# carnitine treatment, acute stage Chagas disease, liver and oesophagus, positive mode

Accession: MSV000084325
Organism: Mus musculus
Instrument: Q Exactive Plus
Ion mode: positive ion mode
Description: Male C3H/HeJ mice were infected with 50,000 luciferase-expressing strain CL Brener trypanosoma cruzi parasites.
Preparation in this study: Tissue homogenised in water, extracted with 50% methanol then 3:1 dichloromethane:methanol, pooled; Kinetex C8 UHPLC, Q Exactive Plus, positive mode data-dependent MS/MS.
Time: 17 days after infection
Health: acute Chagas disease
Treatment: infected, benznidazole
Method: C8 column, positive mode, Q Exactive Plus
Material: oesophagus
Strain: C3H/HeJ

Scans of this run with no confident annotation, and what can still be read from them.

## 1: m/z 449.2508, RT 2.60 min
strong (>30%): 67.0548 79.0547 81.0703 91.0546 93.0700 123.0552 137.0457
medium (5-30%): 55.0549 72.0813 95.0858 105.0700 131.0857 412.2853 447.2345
Low-mass fragments fit 131.0857 C10H11+, 105.0700 C8H9+, 95.0858 C7H11+, 93.0700 C7H9+, 91.0546 C7H7+, 81.0703 C6H9+, 79.0547 C6H7+, 72.0813 C4H10N+, 67.0548 C5H7+, 55.0549 C4H7+.

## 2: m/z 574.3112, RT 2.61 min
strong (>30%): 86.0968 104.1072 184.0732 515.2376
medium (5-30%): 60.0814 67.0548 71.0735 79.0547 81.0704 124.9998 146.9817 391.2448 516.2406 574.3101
A weak lead: LPC 18:2;O2, C26H50NO9P, [M+Na]+. This scan alone may not settle the call.
Peaks:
- m/z 60.0814 C3H10N+
- m/z 67.0548 C5H7+
- m/z 79.0547 C6H7+
- m/z 81.0704 C6H9+
- m/z 86.0968 C5H12N+
- m/z 104.1072 C5H14NO+
- m/z 146.9817 C2H5NaO4P+
- m/z 391.2448 C21H36NaO5+ (loss of C5H14NO4P)
- m/z 515.2376 C23H41NaO9P+ (loss of C3H9N)
- m/z 574.3101 C26H50NNaO9P+ precursor

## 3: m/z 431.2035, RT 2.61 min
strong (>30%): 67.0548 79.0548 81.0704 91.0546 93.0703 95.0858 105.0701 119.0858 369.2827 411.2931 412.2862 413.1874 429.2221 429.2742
Low-mass fragments fit 119.0858 C9H11+, 105.0701 C8H9+, 95.0858 C7H11+, 93.0703 C7H9+, 91.0546 C7H7+, 81.0704 C6H9+, 79.0548 C6H7+, 67.0548 C5H7+.

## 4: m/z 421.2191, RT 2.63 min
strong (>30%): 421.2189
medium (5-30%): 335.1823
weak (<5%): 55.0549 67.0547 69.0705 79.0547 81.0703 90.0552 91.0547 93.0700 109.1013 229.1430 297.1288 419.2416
C21H34NaO7+; most likely C21H34O7 as [M+Na]+. No structure assigned.
Peaks:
- m/z 55.0549 C4H7+
- m/z 67.0547 C5H7+
- m/z 69.0705 C5H9+
- m/z 79.0547 C6H7+
- m/z 81.0703 C6H9+
- m/z 91.0547 C7H7+
- m/z 93.0700 C7H9+
- m/z 109.1013 C8H13+
- m/z 229.1430 C12H21O4+ (loss of C9H13NaO3)
- m/z 335.1823 C17H28NaO5+ (loss of C4H6O2)
- m/z 421.2189 C21H34NaO7+ precursor

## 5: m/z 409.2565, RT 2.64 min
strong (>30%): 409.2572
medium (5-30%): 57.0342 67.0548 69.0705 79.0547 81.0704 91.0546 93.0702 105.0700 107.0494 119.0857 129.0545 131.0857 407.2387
Tentative composition C21H38NaO6+. Another ion of the same compound would help confirm this.
Peaks:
- m/z 57.0342 C3H5O+
- m/z 67.0548 C5H7+
- m/z 69.0705 C5H9+
- m/z 79.0547 C6H7+
- m/z 81.0704 C6H9+
- m/z 91.0546 C7H7+
- m/z 93.0702 C7H9+
- m/z 105.0700 C8H9+
- m/z 107.0494 C7H7O+
- m/z 119.0857 C9H11+
- m/z 129.0545 C6H9O3+
- m/z 131.0857 C10H11+
- m/z 409.2572 C21H38NaO6+ precursor

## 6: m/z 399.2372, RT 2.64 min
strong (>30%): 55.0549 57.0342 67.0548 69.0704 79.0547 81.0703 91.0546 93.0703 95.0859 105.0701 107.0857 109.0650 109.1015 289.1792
C21H35O7+; most likely C21H34O7 as [M+H]+. No structure assigned.
Peaks:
- m/z 55.0549 C4H7+
- m/z 57.0342 C3H5O+
- m/z 67.0548 C5H7+
- m/z 69.0704 C5H9+
- m/z 79.0547 C6H7+
- m/z 81.0703 C6H9+
- m/z 91.0546 C7H7+
- m/z 93.0703 C7H9+
- m/z 95.0859 C7H11+
- m/z 105.0701 C8H9+
- m/z 107.0857 C8H11+
- m/z 109.0650 C7H9O+
- m/z 109.1015 C8H13+
- m/z 289.1792 C18H25O3+ (loss of C3H10O4)

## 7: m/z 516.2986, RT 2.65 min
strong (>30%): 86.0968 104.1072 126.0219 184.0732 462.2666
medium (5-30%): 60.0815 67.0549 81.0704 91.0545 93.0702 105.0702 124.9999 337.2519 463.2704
Formula candidates: C26H46NO7S+ (91% of fragment height). Top candidate: [M+H]+ of C26H45NO7S. Under C26H46NO7S+: main product ions: 462.2666 C26H40NO4S+, 337.2519 C24H33O+, 126.0219 C2H8NO3S+, 105.0702 C8H9+, 104.1072 C5H14NO+, 93.0702 C7H9+, 91.0545 C7H7+, 86.0968 C5H12N+, 81.0704 C6H9+, 67.0549 C5H7+, 60.0815 C3H10N+.

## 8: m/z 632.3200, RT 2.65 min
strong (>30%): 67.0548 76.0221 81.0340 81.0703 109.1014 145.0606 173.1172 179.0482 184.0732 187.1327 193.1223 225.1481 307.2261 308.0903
Low-mass fragments fit 145.0606 C5H9N2O3+, 109.1014 C8H13+, 81.0703 C6H9+, 81.0340 C5H5O+, 67.0548 C5H7+.

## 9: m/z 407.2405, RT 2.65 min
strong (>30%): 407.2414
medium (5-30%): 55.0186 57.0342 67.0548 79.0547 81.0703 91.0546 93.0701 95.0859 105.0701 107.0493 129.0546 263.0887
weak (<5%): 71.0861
Tentative composition C21H36NaO6+.
Peaks:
- m/z 55.0186 C3H3O+
- m/z 57.0342 C3H5O+
- m/z 67.0548 C5H7+
- m/z 71.0861 C5H11+
- m/z 79.0547 C6H7+
- m/z 81.0703 C6H9+
- m/z 91.0546 C7H7+
- m/z 93.0701 C7H9+
- m/z 95.0859 C7H11+
- m/z 105.0701 C8H9+
- m/z 107.0493 C7H7O+
- m/z 129.0546 C6H9O3+
- m/z 263.0887 C12H16NaO5+ (loss of C9H20O)
- m/z 407.2414 C21H36NaO6+ precursor

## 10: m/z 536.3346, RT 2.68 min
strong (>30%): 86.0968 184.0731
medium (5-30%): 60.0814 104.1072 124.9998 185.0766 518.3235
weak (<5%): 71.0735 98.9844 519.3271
C26H51NO8P+; most likely C26H50NO8P as [M+H]+. No structure assigned.
Peaks:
- m/z 60.0814 C3H10N+
- m/z 86.0968 C5H12N+
- m/z 104.1072 C5H14NO+
- m/z 124.9998 C2H6O4P+
- m/z 184.0731 C5H15NO4P+
- m/z 518.3235 C26H49NO7P+ (loss of H2O)

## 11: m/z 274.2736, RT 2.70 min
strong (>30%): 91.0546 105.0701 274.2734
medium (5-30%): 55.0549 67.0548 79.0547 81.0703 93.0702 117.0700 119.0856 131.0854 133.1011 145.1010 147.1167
Composition C16H36NO2+; not identified further. This scan alone may not settle the call.

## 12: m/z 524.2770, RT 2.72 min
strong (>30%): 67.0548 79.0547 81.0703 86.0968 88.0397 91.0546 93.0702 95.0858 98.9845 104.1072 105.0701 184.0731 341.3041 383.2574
Formula candidates: C27H43NO7P+ (100% of fragment height). Top candidate: [M+H]+ of C27H42NO7P. Under C27H43NO7P+: assigned ions: 184.0731 C5H15NO4P+, 105.0701 C8H9+, 104.1072 C5H14NO+, 98.9845 H4O4P+, 95.0858 C7H11+, 93.0702 C7H9+, 91.0546 C7H7+, 88.0397 C3H6NO2+, 86.0968 C5H12N+, 81.0703 C6H9+, 79.0547 C6H7+, 67.0548 C5H7+.

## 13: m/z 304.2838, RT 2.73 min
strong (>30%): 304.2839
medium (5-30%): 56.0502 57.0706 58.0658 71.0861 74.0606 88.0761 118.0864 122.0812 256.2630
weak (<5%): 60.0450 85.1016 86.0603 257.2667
[M+H]+ of C17H37NO3; a weak lead is N,N-bis(2-hydroxyethyl)tridecan-1-amine oxide, CCCCCCCCCCCCC[N+]([O-])(CCO)CCO or something close to it.
Peaks:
- m/z 56.0502 C3H6N+
- m/z 57.0706 C4H9+
- m/z 58.0658 C3H8N+
- m/z 60.0450 C2H6NO+
- m/z 71.0861 C5H11+
- m/z 74.0606 C3H8NO+
- m/z 85.1016 C6H13+
- m/z 86.0603 C4H8NO+
- m/z 88.0761 C4H10NO+
- m/z 118.0864 C5H12NO2+ (loss of C12H26O)
- m/z 122.0812 C4H12NO3+ (loss of C13H26)
- m/z 256.2630 C16H34NO+ (loss of CH4O2)
- m/z 304.2839 C17H38NO3+ precursor
Chance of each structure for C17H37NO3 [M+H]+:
- N,N-bis(2-hydroxyethyl)tridecan-1-amine oxide, CCCCCCCCCCCCC[N+]([O-])(CCO)CCO, p=60%
- none of these, p=40%

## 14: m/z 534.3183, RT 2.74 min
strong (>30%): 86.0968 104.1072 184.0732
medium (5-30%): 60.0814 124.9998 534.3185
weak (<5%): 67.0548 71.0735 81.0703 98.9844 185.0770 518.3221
Likely the lipid PC 18:2 (C26H48NO8P, [M+H]+).
Peaks:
- m/z 60.0814 C3H10N+
- m/z 86.0968 C5H12N+
- m/z 104.1072 C5H14NO+
- m/z 124.9998 C2H6O4P+
- m/z 184.0732 C5H15NO4P+
- m/z 534.3185 C26H49NO8P+ precursor

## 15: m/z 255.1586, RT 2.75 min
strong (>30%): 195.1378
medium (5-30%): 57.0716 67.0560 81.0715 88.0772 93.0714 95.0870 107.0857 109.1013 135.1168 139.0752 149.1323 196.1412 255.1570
C14H23O4+; most likely C14H22O4 as [M+H]+. No structure assigned.
Peaks:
- m/z 107.0857 C8H11+ (loss of C6H12O4)
- m/z 109.1013 C8H13+ (loss of C6H10O4)
- m/z 135.1168 C10H15+ (loss of C4H8O4)
- m/z 139.0752 C8H11O2+ (loss of C6H12O2)
- m/z 149.1323 C11H17+ (loss of C3H6O4)
- m/z 195.1378 C12H19O2+ (loss of C2H4O2)
- m/z 255.1570 C14H23O4+ precursor

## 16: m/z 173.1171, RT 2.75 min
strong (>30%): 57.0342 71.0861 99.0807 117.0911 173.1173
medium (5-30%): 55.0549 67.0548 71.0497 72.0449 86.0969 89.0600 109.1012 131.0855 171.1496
Low-mass fragments fit 109.1012 C8H13+, 99.0807 C6H11O+, 89.0600 C4H9O2+, 71.0861 C5H11+, 71.0497 C4H7O+, 67.0548 C5H7+, 57.0342 C3H5O+, 55.0549 C4H7+.

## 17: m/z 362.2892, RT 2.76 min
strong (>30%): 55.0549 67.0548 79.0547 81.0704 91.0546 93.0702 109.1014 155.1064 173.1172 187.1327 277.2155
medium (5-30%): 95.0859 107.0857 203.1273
C19H40NO5+; most likely C19H36O5 as [M+NH4]+. No structure assigned. Likely class: Fatty Acyls.
Peaks:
- m/z 55.0549 C4H7+
- m/z 67.0548 C5H7+
- m/z 79.0547 C6H7+
- m/z 81.0704 C6H9+
- m/z 91.0546 C7H7+
- m/z 93.0702 C7H9+
- m/z 95.0859 C7H11+
- m/z 107.0857 C8H11+
- m/z 109.1014 C8H13+
- m/z 155.1064 C9H15O2+
- m/z 173.1172 C9H17O3+ (loss of C10H23NO2)
- m/z 187.1327 C10H19O3+ (loss of C9H21NO2)
- m/z 203.1273 C10H19O4+ (loss of C9H21NO)
- m/z 277.2155 C18H29O2+ (loss of CH11NO3)

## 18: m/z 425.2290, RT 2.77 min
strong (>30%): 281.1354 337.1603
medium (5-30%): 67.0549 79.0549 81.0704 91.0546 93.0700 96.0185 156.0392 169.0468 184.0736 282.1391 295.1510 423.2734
Low-mass fragments fit 93.0700 C7H9+, 91.0546 C7H7+, 81.0704 C6H9+, 79.0549 C6H7+, 67.0549 C5H7+.

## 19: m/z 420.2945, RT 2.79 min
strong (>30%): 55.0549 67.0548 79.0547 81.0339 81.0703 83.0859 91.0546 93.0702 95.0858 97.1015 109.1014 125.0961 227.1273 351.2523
Tentative composition C21H42NO7+.
Peaks:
- m/z 55.0549 C4H7+
- m/z 67.0548 C5H7+
- m/z 79.0547 C6H7+
- m/z 81.0339 C5H5O+
- m/z 81.0703 C6H9+
- m/z 83.0859 C6H11+
- m/z 91.0546 C7H7+
- m/z 93.0702 C7H9+
- m/z 95.0858 C7H11+
- m/z 97.1015 C7H13+
- m/z 109.1014 C8H13+
- m/z 125.0961 C8H13O+
- m/z 227.1273 C12H19O4+ (loss of C9H23NO3)

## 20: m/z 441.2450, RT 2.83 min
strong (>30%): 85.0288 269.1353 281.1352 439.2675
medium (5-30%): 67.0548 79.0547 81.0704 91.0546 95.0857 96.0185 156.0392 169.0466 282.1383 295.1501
C21H38NaO8+; most likely C21H38O8 as [M+Na]+. No structure assigned. This scan alone may not settle the call.
Peaks:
- m/z 67.0548 C5H7+
- m/z 79.0547 C6H7+
- m/z 81.0704 C6H9+
- m/z 85.0288 C4H5O2+
- m/z 91.0546 C7H7+
- m/z 95.0857 C7H11+
- m/z 169.0466 C6H10NaO4+
- m/z 269.1353 C12H22NaO5+ (loss of C9H16O3)
- m/z 281.1352 C13H22NaO5+ (loss of C8H16O3)

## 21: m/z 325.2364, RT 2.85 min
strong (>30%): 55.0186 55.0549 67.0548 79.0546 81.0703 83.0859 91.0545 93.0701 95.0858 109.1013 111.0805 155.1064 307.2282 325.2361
A weak lead: FA 18:3;O2 methyl ester, C19H32O4, [M+H]+.
Peaks:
- m/z 55.0186 C3H3O+
- m/z 55.0549 C4H7+
- m/z 67.0548 C5H7+
- m/z 79.0546 C6H7+
- m/z 81.0703 C6H9+
- m/z 83.0859 C6H11+
- m/z 91.0545 C7H7+
- m/z 93.0701 C7H9+
- m/z 95.0858 C7H11+
- m/z 109.1013 C8H13+
- m/z 111.0805 C7H11O+
- m/z 155.1064 C9H15O2+ (loss of C10H18O2)
- m/z 307.2282 C19H31O3+ (loss of H2O)
- m/z 325.2361 C19H33O4+ precursor

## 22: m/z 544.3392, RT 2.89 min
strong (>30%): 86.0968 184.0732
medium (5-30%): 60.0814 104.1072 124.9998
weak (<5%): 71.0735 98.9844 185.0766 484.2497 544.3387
Tentative composition C26H52NNaO7P+. Another ion of the same compound would help confirm this.
Peaks:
- m/z 60.0814 C3H10N+
- m/z 86.0968 C5H12N+
- m/z 104.1072 C5H14NO+
- m/z 544.3387 C26H52NNaO7P+ precursor

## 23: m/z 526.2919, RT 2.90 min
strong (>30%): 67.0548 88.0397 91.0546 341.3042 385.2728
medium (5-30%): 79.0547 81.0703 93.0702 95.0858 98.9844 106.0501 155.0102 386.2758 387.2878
Tentative composition C27H45NO7P+.
Peaks:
- m/z 67.0548 C5H7+
- m/z 79.0547 C6H7+
- m/z 81.0703 C6H9+
- m/z 88.0397 C3H6NO2+
- m/z 91.0546 C7H7+
- m/z 93.0702 C7H9+
- m/z 95.0858 C7H11+
- m/z 98.9844 H4O4P+
- m/z 106.0501 C3H8NO3+
- m/z 155.0102 C3H8O5P+
- m/z 341.3042 C21H41O3+ (loss of C6H4NO4P)

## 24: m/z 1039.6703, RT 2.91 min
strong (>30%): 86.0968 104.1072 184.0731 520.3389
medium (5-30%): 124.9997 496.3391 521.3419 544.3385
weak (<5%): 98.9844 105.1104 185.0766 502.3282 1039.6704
Tentative composition C52H101N2O14P2+.
Peaks:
- m/z 86.0968 C5H12N+
- m/z 104.1072 C5H14NO+
- m/z 124.9997 C2H6O4P+
- m/z 184.0731 C5H15NO4P+
- m/z 1039.6704 C52H101N2O14P2+ precursor

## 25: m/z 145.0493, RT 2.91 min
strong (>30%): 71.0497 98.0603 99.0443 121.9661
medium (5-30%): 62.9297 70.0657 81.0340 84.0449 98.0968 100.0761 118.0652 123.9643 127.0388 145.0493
Neutral losses: H2O to 127.0388, CH2O2 to 99.0443, CH2O2 + H2O to 81.0340, C2H2O3 to 71.0497. Low-mass fragments fit 99.0443 C5H7O2+, 84.0449 C4H6NO+, 81.0340 C5H5O+, 71.0497 C4H7O+.

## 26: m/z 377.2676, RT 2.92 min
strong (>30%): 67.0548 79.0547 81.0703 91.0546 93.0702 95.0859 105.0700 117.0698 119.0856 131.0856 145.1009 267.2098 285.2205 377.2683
Likely the lipid MG 20:5 (C23H36O4, [M+H]+).
Peaks:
- m/z 67.0548 C5H7+
- m/z 79.0547 C6H7+
- m/z 81.0703 C6H9+
- m/z 91.0546 C7H7+
- m/z 93.0702 C7H9+
- m/z 95.0859 C7H11+
- m/z 105.0700 C8H9+
- m/z 117.0698 C9H9+
- m/z 119.0856 C9H11+
- m/z 131.0856 C10H11+
- m/z 145.1009 C11H13+
- m/z 285.2205 C20H29O+ (loss of C3H8O3)
- m/z 377.2683 C23H37O4+ precursor

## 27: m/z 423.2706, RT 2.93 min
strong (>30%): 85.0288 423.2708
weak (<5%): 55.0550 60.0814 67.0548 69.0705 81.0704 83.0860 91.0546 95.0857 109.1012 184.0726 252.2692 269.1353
Tentative composition C22H40NaO6+. Another ion of the same compound would help confirm this.
Peaks:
- m/z 55.0550 C4H7+
- m/z 67.0548 C5H7+
- m/z 69.0705 C5H9+
- m/z 81.0704 C6H9+
- m/z 85.0288 C4H5O2+
- m/z 95.0857 C7H11+
- m/z 109.1012 C8H13+
- m/z 269.1353 C12H22NaO5+ (loss of C10H18O)
- m/z 423.2708 C22H40NaO6+ precursor

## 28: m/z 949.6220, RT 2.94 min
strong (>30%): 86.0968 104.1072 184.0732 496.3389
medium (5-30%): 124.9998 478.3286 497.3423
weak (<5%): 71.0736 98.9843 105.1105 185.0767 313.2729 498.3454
Low-mass fragments fit 104.1072 C5H14NO+, 86.0968 C5H12N+.

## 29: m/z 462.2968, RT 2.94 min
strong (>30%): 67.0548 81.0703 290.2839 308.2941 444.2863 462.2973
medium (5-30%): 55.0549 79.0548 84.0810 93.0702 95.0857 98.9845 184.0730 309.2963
Likely the lipid LPE O-18:3 (C23H44NO6P, [M+H]+).
Peaks:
- m/z 55.0549 C4H7+
- m/z 67.0548 C5H7+
- m/z 79.0548 C6H7+
- m/z 81.0703 C6H9+
- m/z 84.0810 C5H10N+
- m/z 93.0702 C7H9+
- m/z 95.0857 C7H11+
- m/z 98.9845 H4O4P+
- m/z 184.0730 C5H15NO4P+
- m/z 290.2839 C20H36N+ (loss of C3H9O6P)
- m/z 308.2941 C20H38NO+ (loss of C3H7O5P)
- m/z 444.2863 C23H43NO5P+ (loss of H2O)
- m/z 462.2973 C23H45NO6P+ precursor
